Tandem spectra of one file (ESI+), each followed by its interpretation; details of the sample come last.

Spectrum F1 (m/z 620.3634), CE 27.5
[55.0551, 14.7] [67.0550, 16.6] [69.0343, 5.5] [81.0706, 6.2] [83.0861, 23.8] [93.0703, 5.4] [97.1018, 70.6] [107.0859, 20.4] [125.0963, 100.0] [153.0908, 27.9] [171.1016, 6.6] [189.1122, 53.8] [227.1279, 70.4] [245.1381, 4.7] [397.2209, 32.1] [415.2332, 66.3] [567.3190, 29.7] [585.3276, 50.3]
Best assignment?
Neutral losses: H2O + NH3 to 585.3276. Peaks explained: 125.0963 C8H13O+, 97.1018 C7H13+. Ion formula probably C30H54NO12+.

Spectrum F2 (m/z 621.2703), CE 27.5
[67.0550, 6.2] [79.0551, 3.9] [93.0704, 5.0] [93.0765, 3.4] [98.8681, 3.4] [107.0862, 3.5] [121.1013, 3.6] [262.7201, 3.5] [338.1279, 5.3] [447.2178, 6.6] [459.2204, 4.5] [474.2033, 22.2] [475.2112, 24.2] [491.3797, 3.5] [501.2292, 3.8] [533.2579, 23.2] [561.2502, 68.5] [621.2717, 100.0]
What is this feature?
Neutral losses: C2H4O2 to 561.2502, C6H10O4 to 475.2112. Fragments with one fitting formula: 121.1013 C9H13+, 107.0862 C8H11+, 93.0704 C7H9+. Tentative formulas, best first: C30H46NaO10S+, score 0.13.

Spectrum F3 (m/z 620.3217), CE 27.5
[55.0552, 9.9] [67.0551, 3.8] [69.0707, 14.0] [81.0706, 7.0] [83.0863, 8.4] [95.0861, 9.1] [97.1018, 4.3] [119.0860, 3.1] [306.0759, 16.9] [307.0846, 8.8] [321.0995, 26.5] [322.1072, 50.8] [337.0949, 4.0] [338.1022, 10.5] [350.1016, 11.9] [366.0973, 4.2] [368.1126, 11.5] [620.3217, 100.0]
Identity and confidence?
Fragments with one fitting formula: 119.0860 C9H11+, 97.1018 C7H13+, 95.0861 C7H11+, 81.0706 C6H9+. Tentative formulas, best first: C36H46NO8+, score 0.30.

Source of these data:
Organism listed for the study: Coptis chinensis
Instrument: Q Exactive
Title: Reference metabolome of Coptis chinensis, several tissues, redundant spectra removed
